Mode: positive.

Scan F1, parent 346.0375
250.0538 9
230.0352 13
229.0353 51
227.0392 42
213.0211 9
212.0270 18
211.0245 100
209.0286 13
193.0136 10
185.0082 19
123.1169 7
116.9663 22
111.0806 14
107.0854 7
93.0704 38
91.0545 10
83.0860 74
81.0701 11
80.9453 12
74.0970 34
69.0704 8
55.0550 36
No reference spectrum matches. No confident formula. Small ions: 123.1169 C9H15+, 111.0806 C7H11O+, 107.0854 C8H11+, 93.0704 C7H9+, 91.0545 C7H7+, 83.0860 C6H11+, 81.0701 C6H9+, 74.0970 C4H12N+, 69.0704 C5H9+. Elutes at 381 s.

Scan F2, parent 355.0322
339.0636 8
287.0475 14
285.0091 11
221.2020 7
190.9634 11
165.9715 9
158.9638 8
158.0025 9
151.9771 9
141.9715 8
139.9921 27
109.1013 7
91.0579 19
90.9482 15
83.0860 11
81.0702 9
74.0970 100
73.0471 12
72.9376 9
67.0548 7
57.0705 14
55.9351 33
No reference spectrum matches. No confident formula. Small ions: 109.1013 C8H13+, 83.0860 C6H11+, 81.0702 C6H9+, 74.0970 C4H12N+, 67.0548 C5H7+. Elutes at 381 s.

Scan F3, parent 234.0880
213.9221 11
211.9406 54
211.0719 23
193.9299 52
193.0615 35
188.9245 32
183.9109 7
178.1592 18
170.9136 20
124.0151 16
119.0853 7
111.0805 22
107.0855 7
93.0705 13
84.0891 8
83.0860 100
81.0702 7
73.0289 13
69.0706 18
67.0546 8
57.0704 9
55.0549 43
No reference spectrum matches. No confident formula. Precursor loses C2H8NO4P to 93.0705. Small ions: 119.0853 C9H11+, 111.0805 C7H11O+, 107.0855 C8H11+, 93.0705 C7H9+, 83.0860 C6H11+, 81.0702 C6H9+, 73.0289 C3H5O2+, 67.0546 C5H7+, 57.0704 C4H9+. Elutes at 381 s.

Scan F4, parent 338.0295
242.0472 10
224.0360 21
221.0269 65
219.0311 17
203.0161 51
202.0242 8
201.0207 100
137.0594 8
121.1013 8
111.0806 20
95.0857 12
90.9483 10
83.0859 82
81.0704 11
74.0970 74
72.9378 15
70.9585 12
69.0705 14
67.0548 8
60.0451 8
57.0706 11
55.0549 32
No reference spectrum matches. No confident formula. Small ions: 111.0806 C7H11O+, 95.0857 C7H11+, 83.0859 C6H11+, 81.0704 C6H9+, 74.0970 C4H12N+, 67.0548 C5H7+. Elutes at 381 s.

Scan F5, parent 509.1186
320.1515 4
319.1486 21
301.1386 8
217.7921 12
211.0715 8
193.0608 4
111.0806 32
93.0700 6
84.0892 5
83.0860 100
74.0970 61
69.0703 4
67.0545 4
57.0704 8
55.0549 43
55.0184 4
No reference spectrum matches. No confident formula. Small ions: 111.0806 C7H11O+, 93.0700 C7H9+, 83.0860 C6H11+, 74.0970 C4H12N+, 57.0704 C4H9+. Elutes at 381 s.

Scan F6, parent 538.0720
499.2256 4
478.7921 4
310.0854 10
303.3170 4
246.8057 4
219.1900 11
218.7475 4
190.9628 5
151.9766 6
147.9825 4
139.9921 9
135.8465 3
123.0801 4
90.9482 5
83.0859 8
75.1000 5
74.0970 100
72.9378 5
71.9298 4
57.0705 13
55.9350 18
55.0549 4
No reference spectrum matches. No confident formula. Small ions: 83.0859 C6H11+, 74.0970 C4H12N+, 57.0705 C4H9+. Elutes at 382 s.

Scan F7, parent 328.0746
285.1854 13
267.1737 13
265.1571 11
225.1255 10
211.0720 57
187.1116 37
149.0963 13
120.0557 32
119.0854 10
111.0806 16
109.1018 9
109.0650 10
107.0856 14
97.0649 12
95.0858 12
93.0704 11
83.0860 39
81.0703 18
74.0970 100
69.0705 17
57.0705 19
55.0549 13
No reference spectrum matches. Formula candidates: C10H15N3NaO8+, score 0.10. Small ions: 120.0557 C6H6N3+, 119.0854 C9H11+, 111.0806 C7H11O+, 109.1018 C8H13+, 109.0650 C7H9O+, 107.0856 C8H11+, 97.0649 C6H9O+, 95.0858 C7H11+, 93.0704 C7H9+, 83.0860 C6H11+, 81.0703 C6H9+, 74.0970 C4H12N+, 69.0705 C5H9+. Elutes at 382 s.

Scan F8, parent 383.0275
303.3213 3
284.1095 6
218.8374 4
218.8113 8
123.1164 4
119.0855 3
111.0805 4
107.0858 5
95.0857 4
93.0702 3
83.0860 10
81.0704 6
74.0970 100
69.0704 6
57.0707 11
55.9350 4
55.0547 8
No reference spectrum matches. Formula candidates: C15H12ClN2O8+, score 0.27. Small ions: 83.0860 C6H11+, 81.0704 C6H9+, 74.0970 C4H12N+, 69.0704 C5H9+, 55.0547 C4H7+. Elutes at 382 s.

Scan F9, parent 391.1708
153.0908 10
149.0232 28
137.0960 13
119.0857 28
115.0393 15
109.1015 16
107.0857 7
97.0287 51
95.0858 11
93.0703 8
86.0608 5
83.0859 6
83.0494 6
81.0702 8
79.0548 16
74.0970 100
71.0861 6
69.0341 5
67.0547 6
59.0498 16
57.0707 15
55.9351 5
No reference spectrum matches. Formula candidates: C16H27N2O9+, score 0.72. Assuming C16H27N2O9+: fragment formulas: 153.0908 C9H13O2+, 149.0232 C8H5O3+, 137.0960 C9H13O+, 119.0857 C9H11+, 115.0393 C5H7O3+, 109.1015 C8H13+, 107.0857 C8H11+, 97.0287 C5H5O2+, 95.0858 C7H11+, 93.0703 C7H9+, 86.0608 C4H8NO+, 83.0859 C6H11+, 83.0494 C5H7O+, 81.0702 C6H9+, 79.0548 C6H7+, 74.0970 C4H12N+, 71.0861 C5H11+, 69.0341 C4H5O+, 67.0547 C5H7+, 59.0498 C3H7O+, 57.0707 C4H9+. Elutes at 382 s.

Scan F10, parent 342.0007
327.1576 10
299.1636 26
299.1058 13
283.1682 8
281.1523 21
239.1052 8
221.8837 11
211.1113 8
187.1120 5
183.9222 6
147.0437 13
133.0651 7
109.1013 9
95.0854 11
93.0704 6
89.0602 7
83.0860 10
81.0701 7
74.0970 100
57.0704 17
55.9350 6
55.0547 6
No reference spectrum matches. No confident formula. Small ions: 109.1013 C8H13+, 95.0854 C7H11+, 93.0704 C7H9+, 89.0602 C4H9O2+, 83.0860 C6H11+, 81.0701 C6H9+, 74.0970 C4H12N+, 57.0704 C4H9+, 55.0547 C4H7+. Elutes at 383 s.

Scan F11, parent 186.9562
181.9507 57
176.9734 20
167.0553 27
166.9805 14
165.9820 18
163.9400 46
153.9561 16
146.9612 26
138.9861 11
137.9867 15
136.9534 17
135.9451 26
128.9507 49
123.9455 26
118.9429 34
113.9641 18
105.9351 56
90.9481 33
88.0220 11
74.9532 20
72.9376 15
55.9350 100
Likely inorganic or metal-containing ion. Estimated probability 0.80. Elutes at 384 s.

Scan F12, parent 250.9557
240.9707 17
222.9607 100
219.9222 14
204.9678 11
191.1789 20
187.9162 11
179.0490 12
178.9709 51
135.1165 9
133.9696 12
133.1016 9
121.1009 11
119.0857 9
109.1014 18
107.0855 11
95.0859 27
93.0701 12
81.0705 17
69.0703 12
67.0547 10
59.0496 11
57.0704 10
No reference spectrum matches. No confident formula. Precursor loses CO to 222.9607. Elutes at 387 s.

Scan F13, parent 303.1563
303.1559 4 precursor
274.9320 29
253.8789 3
246.9367 4
230.9423 5
226.8933 7
220.1820 3
220.1591 3
208.8830 4
147.0803 9 C10H11O+
145.1222 4 C8H17O2+
137.0574 52 C6H10NaO2+
121.1012 4
109.1010 4 C8H13+
107.0857 4 C8H11+
105.0703 3
95.0858 6 C7H11+
93.0701 4 C7H9+
81.0703 4 C6H9+
74.0969 4
73.0654 100 C4H9O+
55.0550 10 C4H7+
Likely formula C16H24O4 ([M+Na]+, ion C16H24NaO4+). Another ion of the same compound would help confirm this. Estimated probability 0.80. Elutes at 389 s.

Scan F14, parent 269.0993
248.1231 26
159.0205 46
149.0955 20 C10H13O+
137.0960 63 C9H13O+
131.0850 19 C10H11+
121.1008 22
119.0859 42 C9H11+
109.1014 57
107.0856 22 C8H11+
107.0491 24 C7H7O+
97.1012 16
95.0859 100 C7H11+
95.0489 16 C6H7O+
93.0704 39 C7H9+
91.0543 24 C7H7+
83.0858 22 C6H11+
81.0705 35 C6H9+
71.0494 20 C4H7O+
69.0704 37 C5H9+
67.0548 43 C5H7+
57.0705 33 C4H9+
55.0548 16 C4H7+
Tentatively 2,4-Diethyl-thioxanthen-9-one, CCc1cc(CC)c2sc3ccccc3c(=O)c2c1 or a related isomer (C17H16OS, [M+H]+). The call may need more than this one scan. Estimated probability 0.54. Elutes at 390 s.
Structure candidates for C17H16OS [M+H]+, most likely first: 2,4-Diethyl-thioxanthen-9-one, CCc1cc(CC)c2sc3ccccc3c(=O)c2c1: 26% | none of these: 74%

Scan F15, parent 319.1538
319.1535 47 precursor
303.3347 7
299.0619 10
273.1479 12
217.0845 11
203.0701 32 C12H11O3+
192.0734 12
191.0699 100 C11H11O3+
147.1162 6 C11H15+
145.1020 7 C11H13+
123.1165 12 C9H15+
121.1009 7
109.1012 7 C8H13+
107.0853 12 C8H11+
105.0698 6 C8H9+
95.0858 15 C7H11+
93.0700 9 C7H9+
85.0652 6 C5H9O+
81.0704 13 C6H9+
79.0547 7 C6H7+
74.0970 45
57.0705 8 C4H9+
Best ion formula, uncertain: C18H23O5+. The call may need more than this one scan. Estimated probability 0.65. Elutes at 393 s.

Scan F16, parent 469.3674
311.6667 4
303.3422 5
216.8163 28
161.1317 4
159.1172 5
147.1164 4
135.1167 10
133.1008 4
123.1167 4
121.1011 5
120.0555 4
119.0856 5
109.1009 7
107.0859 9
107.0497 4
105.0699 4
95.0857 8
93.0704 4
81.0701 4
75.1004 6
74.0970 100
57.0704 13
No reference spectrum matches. No confident formula. Small ions: 135.1167 C10H15+, 119.0856 C9H11+, 107.0859 C8H11+, 95.0857 C7H11+, 74.0970 C4H12N+, 57.0704 C4H9+. Elutes at 395 s.

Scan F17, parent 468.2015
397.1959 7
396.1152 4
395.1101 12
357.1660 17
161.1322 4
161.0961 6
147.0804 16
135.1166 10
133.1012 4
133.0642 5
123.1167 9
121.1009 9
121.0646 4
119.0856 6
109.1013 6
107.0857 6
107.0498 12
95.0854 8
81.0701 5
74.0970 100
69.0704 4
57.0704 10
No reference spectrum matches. Formula candidates: C26H30NO7+, score 0.81. Top candidate: [M+H]+ of C26H29NO7. Assuming C26H30NO7+: assigned ions: 161.0961 C11H13O+, 147.0804 C10H11O+, 135.1166 C10H15+, 133.0642 C9H9O+, 123.1167 C9H15+, 119.0856 C9H11+, 109.1013 C8H13+, 107.0857 C8H11+, 107.0498 C7H7O+, 95.0854 C7H11+, 81.0701 C6H9+, 74.0970 C4H12N+, 69.0704 C5H9+, 57.0704 C4H9+. Elutes at 397 s.

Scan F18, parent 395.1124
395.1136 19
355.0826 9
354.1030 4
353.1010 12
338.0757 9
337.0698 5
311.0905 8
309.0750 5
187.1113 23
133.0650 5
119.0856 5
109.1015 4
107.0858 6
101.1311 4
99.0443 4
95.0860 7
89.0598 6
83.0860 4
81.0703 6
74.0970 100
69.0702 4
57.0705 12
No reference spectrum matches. No confident formula. Small ions: 119.0856 C9H11+, 107.0858 C8H11+, 95.0860 C7H11+, 89.0598 C4H9O2+, 81.0703 C6H9+, 74.0970 C4H12N+. Elutes at 397 s.

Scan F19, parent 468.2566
397.1978 11
395.1109 7
358.1702 7
357.1649 33
161.1325 5 C12H17+
161.0958 11 C11H13O+
159.0804 5 C11H11O+
147.0805 21 C10H11O+
135.1170 7 C10H15+
133.1008 7
133.0645 9 C9H9O+
123.1165 10 C9H15+
121.1012 8
121.0647 7 C8H9O+
109.1014 7 C8H13+
107.0857 8 C8H11+
107.0492 18 C7H7O+
97.0649 7 C6H9O+
95.0856 9 C7H11+
81.0703 7 C6H9+
74.0969 100 C4H12N+
57.0704 9 C4H9+
Best ion formula, uncertain: C22H39NNaO8+. Another ion of the same compound would help confirm this. Estimated probability 0.77. Elutes at 397 s.

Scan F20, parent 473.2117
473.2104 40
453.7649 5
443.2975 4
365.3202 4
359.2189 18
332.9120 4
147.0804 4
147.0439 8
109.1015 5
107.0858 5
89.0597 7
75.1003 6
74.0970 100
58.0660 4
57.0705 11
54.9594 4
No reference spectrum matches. No confident formula. Small ions: 109.1015 C8H13+, 107.0858 C8H11+, 89.0597 C4H9O2+, 74.0970 C4H12N+. Elutes at 399 s.

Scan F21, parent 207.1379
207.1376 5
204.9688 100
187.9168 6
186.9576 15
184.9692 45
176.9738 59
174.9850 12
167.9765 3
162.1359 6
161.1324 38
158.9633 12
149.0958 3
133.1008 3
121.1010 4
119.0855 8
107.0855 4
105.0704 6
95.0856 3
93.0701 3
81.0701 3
Best ion formula, uncertain: C13H19O2+. Much of the strong signal is not assigned to this ion. Elutes at 400 s.

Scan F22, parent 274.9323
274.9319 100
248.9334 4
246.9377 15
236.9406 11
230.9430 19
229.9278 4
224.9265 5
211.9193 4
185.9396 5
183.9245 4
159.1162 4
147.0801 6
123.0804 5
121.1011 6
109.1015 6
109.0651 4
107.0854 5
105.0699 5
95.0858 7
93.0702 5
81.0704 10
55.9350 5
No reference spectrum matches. No confident formula. Precursor loses CO to 246.9377, CO2 to 230.9430. Elutes at 400 s.

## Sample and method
Source given for the study: environmental samples
Acquired on: Q Exactive HF
Preparation in this study: Soil extracts analysed by LC-MS/MS on a Q Exactive HF in positive mode.
Sample: material: forest soil; method: positive mode LC-MS/MS, Q Exactive HF; setting: forest
Title: Tuebingen Forest Soil Meta-Metabolome
Tags: Soil, Meta-Metabolome
